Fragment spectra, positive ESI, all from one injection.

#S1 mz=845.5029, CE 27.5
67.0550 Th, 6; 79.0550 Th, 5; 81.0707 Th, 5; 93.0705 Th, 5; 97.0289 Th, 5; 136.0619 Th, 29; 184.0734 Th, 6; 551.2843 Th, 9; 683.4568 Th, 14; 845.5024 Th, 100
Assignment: By mass alone: 136.0619 C5H6N5+, 97.0289 C5H5O2+, 93.0705 C7H9+. Commonly read as 136.0619 (protonated adenine), though other structures fit.

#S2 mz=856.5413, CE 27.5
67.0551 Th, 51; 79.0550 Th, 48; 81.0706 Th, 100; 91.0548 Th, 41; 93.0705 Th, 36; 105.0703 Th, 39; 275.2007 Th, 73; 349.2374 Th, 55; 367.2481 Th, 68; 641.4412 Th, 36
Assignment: By mass alone: 105.0703 C8H9+, 93.0705 C7H9+, 91.0548 C7H7+. Commonly read as 91.0548 (benzyl or tropylium), though other structures fit.

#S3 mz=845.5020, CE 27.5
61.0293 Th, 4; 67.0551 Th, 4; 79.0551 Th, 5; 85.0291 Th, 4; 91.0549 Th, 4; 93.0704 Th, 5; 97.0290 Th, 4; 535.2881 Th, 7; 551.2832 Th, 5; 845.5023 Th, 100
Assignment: By mass alone: 97.0290 C5H5O2+, 93.0704 C7H9+, 91.0549 C7H7+. Commonly read as 91.0549 (benzyl or tropylium), though other structures fit.

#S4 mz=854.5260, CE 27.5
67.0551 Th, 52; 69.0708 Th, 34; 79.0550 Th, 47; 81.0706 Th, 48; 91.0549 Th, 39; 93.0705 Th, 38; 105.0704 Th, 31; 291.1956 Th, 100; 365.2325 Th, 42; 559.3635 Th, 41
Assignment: By mass alone: 105.0704 C8H9+, 93.0705 C7H9+.

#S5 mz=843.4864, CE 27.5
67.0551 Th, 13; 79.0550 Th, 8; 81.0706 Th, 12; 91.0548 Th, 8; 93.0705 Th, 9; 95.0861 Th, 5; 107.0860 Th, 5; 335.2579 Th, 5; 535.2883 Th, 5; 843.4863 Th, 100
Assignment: By mass alone: 107.0860 C8H11+, 95.0861 C7H11+, 93.0705 C7H9+, 91.0548 C7H7+. Commonly read as 91.0548 (benzyl or tropylium), though other structures fit.

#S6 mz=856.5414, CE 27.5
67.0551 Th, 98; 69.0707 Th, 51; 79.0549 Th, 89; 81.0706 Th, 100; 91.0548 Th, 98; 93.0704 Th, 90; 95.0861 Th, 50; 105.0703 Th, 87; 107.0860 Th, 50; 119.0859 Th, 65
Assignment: By mass alone: 119.0859 C9H11+, 107.0860 C8H11+, 105.0703 C8H9+, 95.0861 C7H11+, 93.0704 C7H9+, 91.0548 C7H7+. Commonly read as 91.0548 (benzyl or tropylium), though other structures fit.

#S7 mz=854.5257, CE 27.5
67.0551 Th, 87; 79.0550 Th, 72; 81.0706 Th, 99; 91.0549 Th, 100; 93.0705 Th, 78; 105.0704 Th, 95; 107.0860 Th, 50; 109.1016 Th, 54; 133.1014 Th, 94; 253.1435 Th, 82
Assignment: By mass alone: 133.1014 C10H13+, 109.1016 C8H13+, 107.0860 C8H11+, 105.0704 C8H9+, 93.0705 C7H9+, 91.0549 C7H7+. Commonly read as 91.0549 (benzyl or tropylium), though other structures fit.

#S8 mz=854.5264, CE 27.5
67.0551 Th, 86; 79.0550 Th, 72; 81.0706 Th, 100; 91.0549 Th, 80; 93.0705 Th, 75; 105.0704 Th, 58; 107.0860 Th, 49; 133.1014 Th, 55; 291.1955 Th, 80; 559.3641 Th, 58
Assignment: By mass alone: 133.1014 C10H13+, 107.0860 C8H11+, 105.0704 C8H9+, 93.0705 C7H9+.

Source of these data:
Organism listed for the study: Calliandra haematocephala
Acquired on: Q Exactive
Dataset: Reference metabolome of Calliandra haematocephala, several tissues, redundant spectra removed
